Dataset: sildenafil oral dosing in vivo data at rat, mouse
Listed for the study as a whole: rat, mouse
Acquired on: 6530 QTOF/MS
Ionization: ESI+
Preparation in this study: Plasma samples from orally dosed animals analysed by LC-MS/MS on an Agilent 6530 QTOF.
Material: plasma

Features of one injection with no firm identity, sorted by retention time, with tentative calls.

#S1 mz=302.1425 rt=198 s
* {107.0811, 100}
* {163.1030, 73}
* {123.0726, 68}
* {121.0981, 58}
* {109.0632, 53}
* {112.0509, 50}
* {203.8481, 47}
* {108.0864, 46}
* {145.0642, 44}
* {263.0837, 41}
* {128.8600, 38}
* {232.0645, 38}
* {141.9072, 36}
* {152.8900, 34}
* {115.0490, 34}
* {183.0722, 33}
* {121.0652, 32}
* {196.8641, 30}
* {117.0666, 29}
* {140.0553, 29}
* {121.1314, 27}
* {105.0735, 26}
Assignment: Fragments with one fitting formula: 121.0652 C8H9O+, 107.0811 C3H11N2O2+. Formula: undetermined. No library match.

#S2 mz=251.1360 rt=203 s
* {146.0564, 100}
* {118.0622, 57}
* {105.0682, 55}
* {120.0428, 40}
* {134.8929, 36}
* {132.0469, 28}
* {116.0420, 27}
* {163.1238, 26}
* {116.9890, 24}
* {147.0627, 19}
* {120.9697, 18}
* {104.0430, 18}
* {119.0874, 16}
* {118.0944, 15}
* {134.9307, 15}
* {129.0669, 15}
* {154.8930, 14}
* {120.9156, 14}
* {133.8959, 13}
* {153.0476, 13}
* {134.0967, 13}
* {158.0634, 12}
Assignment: Formula: undetermined. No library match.

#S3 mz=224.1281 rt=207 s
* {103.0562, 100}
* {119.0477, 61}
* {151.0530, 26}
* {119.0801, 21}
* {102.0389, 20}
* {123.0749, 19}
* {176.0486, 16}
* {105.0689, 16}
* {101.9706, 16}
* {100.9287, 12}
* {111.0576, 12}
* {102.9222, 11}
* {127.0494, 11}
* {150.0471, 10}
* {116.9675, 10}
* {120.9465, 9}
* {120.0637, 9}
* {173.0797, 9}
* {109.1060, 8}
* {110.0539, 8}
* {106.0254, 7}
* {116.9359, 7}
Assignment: Tentative composition C12H18NO3+. Some main peaks are unassigned, so the spectrum may be mixed.

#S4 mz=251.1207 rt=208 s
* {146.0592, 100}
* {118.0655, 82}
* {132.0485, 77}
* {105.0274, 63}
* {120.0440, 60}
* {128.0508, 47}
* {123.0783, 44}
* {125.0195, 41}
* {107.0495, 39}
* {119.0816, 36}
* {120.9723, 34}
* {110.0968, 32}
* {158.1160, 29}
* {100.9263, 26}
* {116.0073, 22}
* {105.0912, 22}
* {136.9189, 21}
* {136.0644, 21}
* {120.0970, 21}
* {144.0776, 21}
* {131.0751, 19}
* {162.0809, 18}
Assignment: Fragments with one fitting formula: 118.0655 C8H8N+, 110.0968 C7H12N+, 107.0495 C7H7O+. Formula: undetermined. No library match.

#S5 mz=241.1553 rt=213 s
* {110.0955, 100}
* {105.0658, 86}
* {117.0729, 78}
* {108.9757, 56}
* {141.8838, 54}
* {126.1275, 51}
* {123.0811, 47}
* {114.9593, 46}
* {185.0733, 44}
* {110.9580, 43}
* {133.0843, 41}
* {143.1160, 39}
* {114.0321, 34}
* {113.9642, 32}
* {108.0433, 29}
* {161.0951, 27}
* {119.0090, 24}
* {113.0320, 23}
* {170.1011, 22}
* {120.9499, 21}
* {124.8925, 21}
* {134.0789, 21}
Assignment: Tentative composition C12H21N2O3+. This scan alone may not settle the call. Some main peaks are unassigned, so the spectrum may be mixed.

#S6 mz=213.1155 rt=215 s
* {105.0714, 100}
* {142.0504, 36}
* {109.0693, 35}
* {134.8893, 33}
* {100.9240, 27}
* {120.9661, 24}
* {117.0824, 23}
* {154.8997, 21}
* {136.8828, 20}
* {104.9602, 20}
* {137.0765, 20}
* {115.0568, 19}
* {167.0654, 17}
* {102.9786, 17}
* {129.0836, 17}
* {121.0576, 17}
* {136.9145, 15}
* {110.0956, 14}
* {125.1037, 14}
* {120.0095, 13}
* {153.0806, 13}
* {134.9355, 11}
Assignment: Formula: undetermined. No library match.

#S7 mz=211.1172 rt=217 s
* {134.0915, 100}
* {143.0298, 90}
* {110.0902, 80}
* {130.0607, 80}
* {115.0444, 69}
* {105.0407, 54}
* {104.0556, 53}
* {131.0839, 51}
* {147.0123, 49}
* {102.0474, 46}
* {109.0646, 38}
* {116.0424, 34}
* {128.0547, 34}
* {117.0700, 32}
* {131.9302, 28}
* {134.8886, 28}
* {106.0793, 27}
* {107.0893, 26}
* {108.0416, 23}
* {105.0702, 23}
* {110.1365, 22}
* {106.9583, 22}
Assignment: Fragments with one fitting formula: 105.0702 C8H9+. Formula: undetermined. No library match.

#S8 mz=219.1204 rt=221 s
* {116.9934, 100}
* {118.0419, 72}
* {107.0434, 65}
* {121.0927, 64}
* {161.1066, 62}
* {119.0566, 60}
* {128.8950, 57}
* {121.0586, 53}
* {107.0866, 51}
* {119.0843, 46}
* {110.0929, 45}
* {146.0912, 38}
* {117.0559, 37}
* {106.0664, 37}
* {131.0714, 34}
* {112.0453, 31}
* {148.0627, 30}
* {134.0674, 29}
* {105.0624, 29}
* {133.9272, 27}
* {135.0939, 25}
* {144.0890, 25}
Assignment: Neutral losses: C2H5NO2 to 144.0890. Formula: undetermined. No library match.

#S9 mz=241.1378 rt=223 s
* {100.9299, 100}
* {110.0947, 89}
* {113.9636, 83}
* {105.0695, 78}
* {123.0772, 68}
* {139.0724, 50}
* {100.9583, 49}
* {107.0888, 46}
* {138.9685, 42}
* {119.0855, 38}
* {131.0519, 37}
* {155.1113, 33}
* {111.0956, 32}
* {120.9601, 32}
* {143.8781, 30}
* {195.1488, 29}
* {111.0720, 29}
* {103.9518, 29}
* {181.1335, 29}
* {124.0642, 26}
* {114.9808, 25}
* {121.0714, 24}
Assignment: Fragments with one fitting formula: 119.0855 C9H11+, 105.0695 C8H9+. Formula: undetermined. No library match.

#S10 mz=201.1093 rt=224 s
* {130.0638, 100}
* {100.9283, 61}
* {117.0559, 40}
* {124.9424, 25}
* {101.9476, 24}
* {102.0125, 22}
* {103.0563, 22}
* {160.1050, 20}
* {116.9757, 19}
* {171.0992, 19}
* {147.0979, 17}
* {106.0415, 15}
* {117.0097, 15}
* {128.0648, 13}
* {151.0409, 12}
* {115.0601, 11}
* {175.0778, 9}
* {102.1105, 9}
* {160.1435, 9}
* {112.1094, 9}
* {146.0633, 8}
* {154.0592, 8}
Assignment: Neutral losses: CH2O to 171.0992. Formula: undetermined. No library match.

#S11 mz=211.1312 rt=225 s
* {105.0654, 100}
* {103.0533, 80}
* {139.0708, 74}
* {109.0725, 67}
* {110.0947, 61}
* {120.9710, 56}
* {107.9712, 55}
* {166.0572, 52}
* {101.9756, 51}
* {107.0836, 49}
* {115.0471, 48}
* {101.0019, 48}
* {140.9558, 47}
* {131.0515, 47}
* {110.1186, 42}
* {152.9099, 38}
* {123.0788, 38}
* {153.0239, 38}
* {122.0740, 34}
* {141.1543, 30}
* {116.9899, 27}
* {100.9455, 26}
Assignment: Tentative composition C10H20NaO3+. This scan alone may not settle the call. Some main peaks are unassigned, so the spectrum may be mixed.

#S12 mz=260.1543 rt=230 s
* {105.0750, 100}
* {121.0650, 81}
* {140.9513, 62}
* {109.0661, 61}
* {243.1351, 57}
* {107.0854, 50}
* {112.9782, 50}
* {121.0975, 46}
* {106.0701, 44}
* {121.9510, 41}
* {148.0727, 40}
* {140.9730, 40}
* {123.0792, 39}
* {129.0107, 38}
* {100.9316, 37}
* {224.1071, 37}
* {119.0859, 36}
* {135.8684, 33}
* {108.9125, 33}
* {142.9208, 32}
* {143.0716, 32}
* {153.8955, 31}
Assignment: Formula: undetermined. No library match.

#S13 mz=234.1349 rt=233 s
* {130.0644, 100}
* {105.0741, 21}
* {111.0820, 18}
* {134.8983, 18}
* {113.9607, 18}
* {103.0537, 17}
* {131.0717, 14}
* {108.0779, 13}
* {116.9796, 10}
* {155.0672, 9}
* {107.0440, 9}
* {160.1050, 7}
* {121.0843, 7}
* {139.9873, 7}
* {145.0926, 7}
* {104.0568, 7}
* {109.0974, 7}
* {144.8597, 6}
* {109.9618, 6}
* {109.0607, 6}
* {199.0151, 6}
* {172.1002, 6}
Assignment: Tentative composition C11H24NS2+. Some main peaks are unassigned, so the spectrum may be mixed.

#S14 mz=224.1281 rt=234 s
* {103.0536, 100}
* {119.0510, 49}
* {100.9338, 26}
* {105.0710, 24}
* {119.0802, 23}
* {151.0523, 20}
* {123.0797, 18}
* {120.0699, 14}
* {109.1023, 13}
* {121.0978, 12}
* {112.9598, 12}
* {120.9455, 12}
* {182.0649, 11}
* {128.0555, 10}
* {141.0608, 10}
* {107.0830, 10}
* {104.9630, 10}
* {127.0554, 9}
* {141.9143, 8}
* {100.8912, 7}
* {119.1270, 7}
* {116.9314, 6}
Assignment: Tentative composition C12H18NO3+. Some main peaks are unassigned, so the spectrum may be mixed.

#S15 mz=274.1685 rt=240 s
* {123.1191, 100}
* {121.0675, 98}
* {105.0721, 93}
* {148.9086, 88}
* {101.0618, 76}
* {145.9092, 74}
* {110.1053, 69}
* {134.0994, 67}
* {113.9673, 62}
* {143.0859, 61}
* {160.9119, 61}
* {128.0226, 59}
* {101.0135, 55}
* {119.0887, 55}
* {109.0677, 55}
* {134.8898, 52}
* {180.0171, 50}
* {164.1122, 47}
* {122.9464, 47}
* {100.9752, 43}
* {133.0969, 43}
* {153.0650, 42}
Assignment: Formula: undetermined. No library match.

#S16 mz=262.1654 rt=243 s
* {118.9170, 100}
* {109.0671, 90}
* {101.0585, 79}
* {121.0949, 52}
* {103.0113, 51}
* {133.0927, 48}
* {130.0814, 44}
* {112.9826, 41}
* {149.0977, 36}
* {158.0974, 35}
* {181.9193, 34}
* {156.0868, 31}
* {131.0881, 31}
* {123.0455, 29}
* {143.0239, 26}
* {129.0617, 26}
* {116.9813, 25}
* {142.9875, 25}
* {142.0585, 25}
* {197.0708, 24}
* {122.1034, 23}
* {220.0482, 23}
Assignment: Formula: undetermined. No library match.

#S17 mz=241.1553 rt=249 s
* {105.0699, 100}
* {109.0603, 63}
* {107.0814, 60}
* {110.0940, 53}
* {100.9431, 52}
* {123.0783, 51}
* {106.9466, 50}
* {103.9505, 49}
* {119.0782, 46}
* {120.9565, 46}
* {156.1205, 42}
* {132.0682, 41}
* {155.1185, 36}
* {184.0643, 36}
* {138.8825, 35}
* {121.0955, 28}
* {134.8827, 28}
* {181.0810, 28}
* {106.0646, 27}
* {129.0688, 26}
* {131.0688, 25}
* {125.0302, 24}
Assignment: Fragments with one fitting formula: 155.1185 C8H15N2O+, 107.0814 C3H11N2O2+, 106.0646 C7H8N+, 105.0699 C8H9+. Tentative formulas, best first: C12H21N2O3+ (score 0.32, explains 33%). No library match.

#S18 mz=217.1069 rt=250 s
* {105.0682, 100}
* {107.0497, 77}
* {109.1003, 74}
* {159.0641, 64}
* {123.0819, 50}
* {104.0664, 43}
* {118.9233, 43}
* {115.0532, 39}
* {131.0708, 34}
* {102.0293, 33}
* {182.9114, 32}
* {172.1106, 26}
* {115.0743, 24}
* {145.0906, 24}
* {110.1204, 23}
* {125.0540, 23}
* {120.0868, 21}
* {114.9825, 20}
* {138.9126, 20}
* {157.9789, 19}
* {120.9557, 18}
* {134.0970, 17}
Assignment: Fragments with one fitting formula: 131.0708 C6H11O3+. Formula: undetermined. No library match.

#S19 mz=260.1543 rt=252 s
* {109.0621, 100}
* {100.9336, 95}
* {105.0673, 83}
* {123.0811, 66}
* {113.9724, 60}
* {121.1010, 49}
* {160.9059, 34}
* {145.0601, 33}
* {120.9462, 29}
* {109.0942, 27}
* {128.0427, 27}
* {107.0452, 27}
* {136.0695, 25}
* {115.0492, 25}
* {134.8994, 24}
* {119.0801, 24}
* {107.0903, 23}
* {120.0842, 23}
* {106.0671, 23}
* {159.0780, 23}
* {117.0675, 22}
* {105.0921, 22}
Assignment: Formula: undetermined. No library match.

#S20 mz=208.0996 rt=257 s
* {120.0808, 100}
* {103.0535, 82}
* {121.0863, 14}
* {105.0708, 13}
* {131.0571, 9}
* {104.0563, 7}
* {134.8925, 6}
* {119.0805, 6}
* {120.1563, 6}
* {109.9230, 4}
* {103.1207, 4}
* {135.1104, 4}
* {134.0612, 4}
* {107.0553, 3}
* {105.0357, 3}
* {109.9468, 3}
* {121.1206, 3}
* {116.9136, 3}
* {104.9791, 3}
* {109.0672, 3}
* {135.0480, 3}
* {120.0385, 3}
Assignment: Tentative formulas, best first: C8H18NO3S+ (score 0.51, explains 52%). If right, neutral C8H17NO3S, [M+H]+. If C8H18NO3S+: fragments: 120.0808 C8H10N+, 105.0708 C8H9+, 103.0535 C8H7+. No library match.

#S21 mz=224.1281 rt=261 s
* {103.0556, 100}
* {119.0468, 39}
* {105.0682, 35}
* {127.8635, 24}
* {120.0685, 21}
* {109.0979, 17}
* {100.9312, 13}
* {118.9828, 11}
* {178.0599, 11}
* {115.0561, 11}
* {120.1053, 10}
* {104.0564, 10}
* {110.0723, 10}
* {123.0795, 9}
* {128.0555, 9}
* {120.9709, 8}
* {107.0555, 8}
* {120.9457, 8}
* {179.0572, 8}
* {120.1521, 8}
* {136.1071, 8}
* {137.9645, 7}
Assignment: Tentative composition C12H18NO3+. Some main peaks are unassigned, so the spectrum may be mixed.

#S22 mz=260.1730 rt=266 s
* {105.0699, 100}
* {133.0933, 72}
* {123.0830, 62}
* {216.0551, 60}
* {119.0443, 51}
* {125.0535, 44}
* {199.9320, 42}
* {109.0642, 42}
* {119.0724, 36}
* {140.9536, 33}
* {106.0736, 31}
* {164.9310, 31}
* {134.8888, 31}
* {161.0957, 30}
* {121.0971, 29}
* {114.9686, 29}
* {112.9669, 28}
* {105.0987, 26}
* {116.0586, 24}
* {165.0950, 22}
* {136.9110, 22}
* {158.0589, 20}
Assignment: Fragments with one fitting formula: 121.0971 C4H13N2O2+, 105.0699 C8H9+. Formula: undetermined. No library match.
